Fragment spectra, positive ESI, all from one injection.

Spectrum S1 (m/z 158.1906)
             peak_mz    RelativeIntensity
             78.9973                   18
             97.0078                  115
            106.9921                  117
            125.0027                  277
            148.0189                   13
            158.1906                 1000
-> Ion formula C10H24N+; adduct and structure open. This scan alone may not settle the call. tR 304 s.

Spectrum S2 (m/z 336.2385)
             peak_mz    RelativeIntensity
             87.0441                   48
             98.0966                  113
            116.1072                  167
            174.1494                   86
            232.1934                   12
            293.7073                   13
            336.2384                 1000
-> Ion formula probably C16H34NO6+. Confidence 0.57. tR 309 s.
Peak formulas, by exact mass: m/z 87.0441 C4H7O2+; m/z 98.0966 C6H12N+; m/z 116.1072 C6H14NO+; m/z 174.1494 C9H20NO2+; m/z 336.2384 precursor

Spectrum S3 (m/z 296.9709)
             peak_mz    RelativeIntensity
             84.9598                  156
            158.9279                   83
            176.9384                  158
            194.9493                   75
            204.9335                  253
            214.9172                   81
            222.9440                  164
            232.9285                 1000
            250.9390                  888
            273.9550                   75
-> Likely inorganic or metal-containing ion. Confidence 0.80. tR 352 s.

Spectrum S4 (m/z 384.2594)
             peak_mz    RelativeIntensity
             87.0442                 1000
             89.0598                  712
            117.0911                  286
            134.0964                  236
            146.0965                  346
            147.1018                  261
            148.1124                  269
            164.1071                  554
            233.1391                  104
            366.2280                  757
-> Ion formula probably C17H38NO8+. Confidence 0.52. tR 373 s.
Peak formulas, by exact mass: m/z 87.0442 C4H7O2+; m/z 89.0598 C4H9O2+; m/z 117.0911 C6H13O2+; m/z 134.0964 C9H12N+; m/z 146.0965 C10H12N+; m/z 147.1018 C7H15O3+; m/z 148.1124 C10H14N+; m/z 164.1071 C10H14NO+

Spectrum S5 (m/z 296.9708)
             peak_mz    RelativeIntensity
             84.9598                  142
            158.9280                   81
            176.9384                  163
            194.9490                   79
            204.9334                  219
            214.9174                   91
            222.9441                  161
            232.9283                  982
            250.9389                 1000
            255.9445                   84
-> Likely inorganic or metal-containing ion. Confidence 0.80. tR 375 s.

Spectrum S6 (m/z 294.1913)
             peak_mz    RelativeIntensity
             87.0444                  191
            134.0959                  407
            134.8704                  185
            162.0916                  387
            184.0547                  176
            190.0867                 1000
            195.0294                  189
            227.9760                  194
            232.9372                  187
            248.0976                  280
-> Ion formula probably C13H28NO6+. Another ion of the same compound would help confirm this. tR 396 s.

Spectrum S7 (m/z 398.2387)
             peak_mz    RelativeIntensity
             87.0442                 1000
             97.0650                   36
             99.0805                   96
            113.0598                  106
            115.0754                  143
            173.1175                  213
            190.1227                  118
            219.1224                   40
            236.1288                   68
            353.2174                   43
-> Likely formula C17H32O9 ([M+NH4]+, ion C17H36NO9+). Confidence 0.75. tR 399 s.
Peak formulas, by exact mass: m/z 87.0442 C4H7O2+; m/z 99.0805 C6H11O+; m/z 113.0598 C6H9O2+; m/z 115.0754 C6H11O2+; m/z 173.1175 C9H17O3+; m/z 190.1227 C12H16NO+; m/z 219.1224 C10H19O5+; m/z 353.2174 C16H33O8+ (loss of CH3NO)

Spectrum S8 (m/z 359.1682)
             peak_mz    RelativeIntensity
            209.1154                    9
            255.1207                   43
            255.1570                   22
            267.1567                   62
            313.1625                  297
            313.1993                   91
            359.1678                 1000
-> Ion formula probably C15H28NaO8+. Confidence 0.67. tR 411 s.
Peak formulas, by exact mass: m/z 255.1207 C11H20NaO5+; m/z 255.1570 C12H24NaO4+; m/z 267.1567 C13H24NaO4+ (loss of C2H4O4); m/z 313.1625 C14H26NaO6+ (loss of CH2O2); m/z 359.1678 precursor

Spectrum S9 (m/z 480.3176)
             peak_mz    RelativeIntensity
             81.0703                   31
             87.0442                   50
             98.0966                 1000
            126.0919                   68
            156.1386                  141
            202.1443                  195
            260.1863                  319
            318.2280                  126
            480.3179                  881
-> Candidate ion formulas, none certain: C23H46NO9+ 0.81. If C23H46NO9+: assigned ions: 318.2280 C16H32NO5+, 260.1863 C13H26NO4+, 202.1443 C10H20NO3+, 156.1386 C9H18NO+, 87.0442 C4H7O2+. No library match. tR 414 s.

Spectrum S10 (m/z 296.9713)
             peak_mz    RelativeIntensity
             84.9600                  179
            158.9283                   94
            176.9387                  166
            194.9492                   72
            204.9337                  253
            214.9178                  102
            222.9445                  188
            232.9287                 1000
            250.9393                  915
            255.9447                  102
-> Likely inorganic or metal-containing ion. Confidence 0.80. tR 418 s.

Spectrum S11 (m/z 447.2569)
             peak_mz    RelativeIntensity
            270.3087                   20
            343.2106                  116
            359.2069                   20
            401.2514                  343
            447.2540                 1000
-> Likely formula C20H40O9 ([M+Na]+, ion C20H40NaO9+). Another ion of the same compound would help confirm this. Confidence 0.90. tR 422 s.
Peak formulas, by exact mass: m/z 359.2069 C18H31O7+ (loss of C2H9NaO2); m/z 401.2514 C19H38NaO7+ (loss of CH2O2); m/z 447.2540 precursor

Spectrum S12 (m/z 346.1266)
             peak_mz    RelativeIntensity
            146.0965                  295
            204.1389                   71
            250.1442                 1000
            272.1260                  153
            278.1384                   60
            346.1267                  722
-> Neutral losses: C2H2O3 to 272.1260. Candidate ion formulas, none certain: C16H21NNaO6+ 0.29. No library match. tR 423 s.

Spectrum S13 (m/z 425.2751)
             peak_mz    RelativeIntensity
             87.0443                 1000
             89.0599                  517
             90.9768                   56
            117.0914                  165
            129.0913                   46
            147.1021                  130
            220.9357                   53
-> Likely formula C20H40O9 ([M+H]+, ion C20H41O9+). Confidence 0.73. tR 425 s.
Peak formulas, by exact mass: m/z 87.0443 C4H7O2+; m/z 89.0599 C4H9O2+; m/z 117.0914 C6H13O2+; m/z 129.0913 C7H13O2+; m/z 147.1021 C7H15O3+

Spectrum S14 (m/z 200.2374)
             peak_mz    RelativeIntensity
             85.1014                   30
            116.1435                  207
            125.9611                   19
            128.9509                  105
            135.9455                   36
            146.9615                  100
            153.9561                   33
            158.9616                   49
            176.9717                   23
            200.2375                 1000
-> Ion formula probably C13H30N+. This spectrum alone may not be enough to confirm it. tR 429 s.

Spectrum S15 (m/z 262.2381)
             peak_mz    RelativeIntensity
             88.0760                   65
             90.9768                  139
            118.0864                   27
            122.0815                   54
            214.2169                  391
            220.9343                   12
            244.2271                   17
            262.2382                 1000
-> Ion formula probably C14H32NO3+. Confidence 0.69. tR 448 s.
Peak formulas, by exact mass: m/z 88.0760 C4H10NO+; m/z 118.0864 C5H12NO2+; m/z 122.0815 C4H12NO3+; m/z 214.2169 C13H28NO+ (loss of CH4O2); m/z 244.2271 C14H30NO2+ (loss of H2O); m/z 262.2382 precursor
Chance of each structure for C14H32NO3 [M]+: CCCCCCCCCC[N+](O)(CCO)CCO (in silico): 0.14; not listed: 0.86

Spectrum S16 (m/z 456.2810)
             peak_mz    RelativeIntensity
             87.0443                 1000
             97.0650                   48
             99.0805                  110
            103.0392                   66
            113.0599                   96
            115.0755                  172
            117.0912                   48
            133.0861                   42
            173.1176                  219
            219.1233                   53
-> Ion formula probably C20H42NO10+. Confidence 0.74. tR 449 s.
Peak formulas, by exact mass: m/z 87.0443 C4H7O2+; m/z 97.0650 C6H9O+; m/z 99.0805 C6H11O+; m/z 103.0392 C4H7O3+; m/z 113.0599 C6H9O2+; m/z 115.0755 C6H11O2+; m/z 117.0912 C6H13O2+; m/z 133.0861 C6H13O3+; m/z 173.1176 C9H17O3+; m/z 219.1233 C10H19O5+

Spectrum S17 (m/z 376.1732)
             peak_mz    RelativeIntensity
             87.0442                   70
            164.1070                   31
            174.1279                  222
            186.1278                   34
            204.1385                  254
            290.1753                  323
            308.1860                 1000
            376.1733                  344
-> Likely formula C18H27NO6 ([M+Na]+, ion C18H27NNaO6+). Another ion of the same compound would help confirm this. Confidence 0.90. tR 465 s.
Peak formulas, by exact mass: m/z 87.0442 C4H7O2+; m/z 174.1279 C12H16N+; m/z 204.1385 C13H18NO+; m/z 290.1753 C17H24NO3+ (loss of CH3NaO3); m/z 308.1860 C17H26NO4+ (loss of CHNaO2); m/z 376.1733 precursor

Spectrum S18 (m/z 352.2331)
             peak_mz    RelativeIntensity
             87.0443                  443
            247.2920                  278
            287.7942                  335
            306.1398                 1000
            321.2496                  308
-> Ion formula probably C16H34NO7+. This scan alone may not settle the call. tR 467 s.

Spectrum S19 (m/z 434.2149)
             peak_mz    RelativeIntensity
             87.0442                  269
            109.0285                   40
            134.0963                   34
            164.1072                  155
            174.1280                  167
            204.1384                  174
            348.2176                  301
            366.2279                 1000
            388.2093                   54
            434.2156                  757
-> Candidate ion formulas, none certain: C21H33NNaO7+ 0.15. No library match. tR 469 s.

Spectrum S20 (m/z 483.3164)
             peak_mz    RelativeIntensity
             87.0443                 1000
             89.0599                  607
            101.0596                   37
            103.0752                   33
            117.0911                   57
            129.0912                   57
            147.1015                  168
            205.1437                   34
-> Ion formula probably C23H47O10+. Confidence 0.79. tR 471 s.
Peak formulas, by exact mass: m/z 87.0443 C4H7O2+; m/z 89.0599 C4H9O2+; m/z 117.0911 C6H13O2+; m/z 129.0912 C7H13O2+; m/z 147.1015 C7H15O3+

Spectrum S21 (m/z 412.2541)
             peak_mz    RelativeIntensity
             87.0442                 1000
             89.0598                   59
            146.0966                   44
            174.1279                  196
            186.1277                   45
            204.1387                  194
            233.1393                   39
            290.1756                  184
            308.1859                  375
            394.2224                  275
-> Candidate ion formulas, none certain: C18H38NO9+ 0.42; C22H38NO4S+ 0.09. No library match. tR 477 s.

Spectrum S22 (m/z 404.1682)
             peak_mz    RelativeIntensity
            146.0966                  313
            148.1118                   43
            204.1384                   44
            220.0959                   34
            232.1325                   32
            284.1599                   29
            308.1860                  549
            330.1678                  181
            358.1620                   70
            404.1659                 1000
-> Neutral losses: CH2O2 to 358.1620, C2H2O3 to 330.1678. Candidate ion formulas, none certain: C17H30N3O4S2+ 0.58; C19H27NNaO7+ 0.28. If right, neutral C17H29N3O4S2, [M+H]+. If C17H30N3O4S2+: fragments: 358.1620 C16H28N3O2S2+, 330.1678 C15H28N3OS2+, 308.1860 C17H26NO4+, 284.1599 C13H22N3O4+, 232.1325 C14H18NO2+, 220.0959 C12H14NO3+, 204.1384 C13H18NO+, 148.1118 C10H14N+, 146.0966 C10H12N+. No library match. tR 478 s.

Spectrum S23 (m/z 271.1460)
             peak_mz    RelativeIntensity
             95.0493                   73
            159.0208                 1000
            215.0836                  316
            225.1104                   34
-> Likely formula C14H23O3P ([M+H]+, ion C14H24O3P+). Class: Benzene and substituted derivatives. Confidence 0.85. tR 493 s.
Peak formulas, by exact mass: m/z 159.0208 C6H8O3P+; m/z 215.0836 C10H16O3P+ (loss of C4H8)
Chance of each structure for C14H23O3P [M+H]+: (2,4-ditert-butylphenyl) dihydrogen phosphite, CC(C)(C)c1ccc(OP(O)O)c(C(C)(C)C)c1: 0.36; not listed: 0.64

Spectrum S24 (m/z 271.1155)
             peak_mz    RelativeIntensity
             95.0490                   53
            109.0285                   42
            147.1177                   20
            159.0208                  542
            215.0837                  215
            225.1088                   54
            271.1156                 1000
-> Ion formula probably C11H20NaO6+. Another ion of the same compound would help confirm this. tR 499 s.

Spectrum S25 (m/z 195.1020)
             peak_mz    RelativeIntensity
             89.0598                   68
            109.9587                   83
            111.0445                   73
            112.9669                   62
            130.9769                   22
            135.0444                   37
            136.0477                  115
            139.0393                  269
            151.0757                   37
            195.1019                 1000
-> Likely formula C11H14O3 ([M+H]+, ion C11H15O3+). Confidence 0.89. tR 500 s.
Peak formulas, by exact mass: m/z 111.0445 C6H7O2+ (loss of C5H8O); m/z 135.0444 C8H7O2+ (loss of C3H8O); m/z 139.0393 C7H7O3+ (loss of C4H8); m/z 151.0757 C9H11O2+ (loss of C2H4O); m/z 195.1019 precursor

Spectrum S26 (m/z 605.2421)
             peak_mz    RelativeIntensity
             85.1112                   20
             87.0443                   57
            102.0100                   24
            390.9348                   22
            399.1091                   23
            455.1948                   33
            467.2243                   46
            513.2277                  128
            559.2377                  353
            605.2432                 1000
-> Neutral losses: CH2O2 to 559.2377. Formula: undetermined. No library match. tR 501 s.

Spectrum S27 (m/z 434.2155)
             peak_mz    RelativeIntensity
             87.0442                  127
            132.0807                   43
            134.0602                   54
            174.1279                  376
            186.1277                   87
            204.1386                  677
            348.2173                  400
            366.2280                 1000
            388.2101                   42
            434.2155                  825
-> Candidate ion formulas, none certain: C21H33NNaO7+ 0.21. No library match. tR 511 s.

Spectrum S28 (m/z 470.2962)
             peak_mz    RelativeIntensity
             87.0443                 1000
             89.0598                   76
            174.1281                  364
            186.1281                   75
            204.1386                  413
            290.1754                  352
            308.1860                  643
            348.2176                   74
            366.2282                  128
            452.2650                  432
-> Ion formula probably C21H44NO10+. Confidence 0.77. tR 512 s.
Peak formulas, by exact mass: m/z 87.0443 C4H7O2+; m/z 89.0598 C4H9O2+; m/z 174.1281 C12H16N+; m/z 186.1281 C13H16N+; m/z 204.1386 C13H18NO+; m/z 366.2282 C20H32NO5+

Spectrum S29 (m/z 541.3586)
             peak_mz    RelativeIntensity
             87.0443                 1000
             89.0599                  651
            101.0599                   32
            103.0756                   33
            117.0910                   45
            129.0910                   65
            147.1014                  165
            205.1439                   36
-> Ion formula probably C26H53O11+. Class: Organooxygen compounds. Confidence 0.86. tR 514 s.
Peak formulas, by exact mass: m/z 87.0443 C4H7O2+; m/z 89.0599 C4H9O2+; m/z 117.0910 C6H13O2+; m/z 129.0910 C7H13O2+; m/z 147.1014 C7H15O3+

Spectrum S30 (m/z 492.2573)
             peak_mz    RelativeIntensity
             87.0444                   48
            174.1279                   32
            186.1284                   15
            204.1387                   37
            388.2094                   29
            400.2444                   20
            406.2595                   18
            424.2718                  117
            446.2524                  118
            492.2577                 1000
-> Neutral losses: CH2O2 to 446.2524. Candidate ion formulas, none certain: C24H39NNaO8+ 0.56. If right, neutral C24H39NO8, [M+Na]+. If C24H39NNaO8+: main product ions: 446.2524 C23H37NNaO6+, 424.2718 C23H38NO6+, 406.2595 C23H36NO5+, 400.2444 C22H35NNaO4+, 388.2094 C20H31NNaO5+, 204.1387 C13H18NO+, 186.1284 C13H16N+, 174.1279 C12H16N+, 87.0444 C4H7O2+. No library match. tR 523 s.

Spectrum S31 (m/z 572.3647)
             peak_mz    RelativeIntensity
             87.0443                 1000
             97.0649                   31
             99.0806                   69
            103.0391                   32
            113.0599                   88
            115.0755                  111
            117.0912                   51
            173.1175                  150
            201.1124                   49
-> Likely formula C26H50O12 ([M+NH4]+, ion C26H54NO12+). Confidence 0.86. tR 541 s.
Peak formulas, by exact mass: m/z 87.0443 C4H7O2+; m/z 99.0806 C6H11O+; m/z 113.0599 C6H9O2+; m/z 115.0755 C6H11O2+; m/z 117.0912 C6H13O2+; m/z 173.1175 C9H17O3+; m/z 201.1124 C10H17O4+

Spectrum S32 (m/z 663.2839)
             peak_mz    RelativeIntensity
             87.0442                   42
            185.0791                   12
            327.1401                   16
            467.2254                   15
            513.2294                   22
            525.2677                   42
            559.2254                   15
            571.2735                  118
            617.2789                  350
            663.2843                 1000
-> Ion formula probably C28H48NaO16+. Confidence 0.57. tR 545 s.
Peak formulas, by exact mass: m/z 87.0442 C4H7O2+; m/z 467.2254 C22H36NaO9+; m/z 513.2294 C23H38NaO11+; m/z 559.2254 C22H39O16+; m/z 617.2789 C27H46NaO14+ (loss of CH2O2); m/z 663.2843 precursor

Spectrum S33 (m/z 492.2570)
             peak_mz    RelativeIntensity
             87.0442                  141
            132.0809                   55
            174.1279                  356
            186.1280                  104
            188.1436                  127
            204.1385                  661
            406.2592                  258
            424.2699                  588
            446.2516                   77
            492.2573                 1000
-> Neutral losses: CH2O2 to 446.2516. Candidate ion formulas, none certain: C24H39NNaO8+ 0.21. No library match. tR 552 s.

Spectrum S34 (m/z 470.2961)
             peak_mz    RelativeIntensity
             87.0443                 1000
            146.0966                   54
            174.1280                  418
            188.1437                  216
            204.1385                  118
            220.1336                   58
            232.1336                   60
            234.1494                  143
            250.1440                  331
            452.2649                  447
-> Ion formula probably C21H44NO10+. Confidence 0.77. tR 554 s.
Peak formulas, by exact mass: m/z 87.0443 C4H7O2+; m/z 174.1280 C12H16N+; m/z 188.1437 C13H18N+; m/z 204.1385 C13H18NO+; m/z 220.1336 C13H18NO2+; m/z 232.1336 C14H18NO2+; m/z 234.1494 C14H20NO2+; m/z 250.1440 C14H20NO3+

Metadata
Instrument: Q Exactive
Run type: blank
Method: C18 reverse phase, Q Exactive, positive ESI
Dataset: Lab ETNP 2017 and 2018
Keywords: DOM, marine metabolomes
Accession: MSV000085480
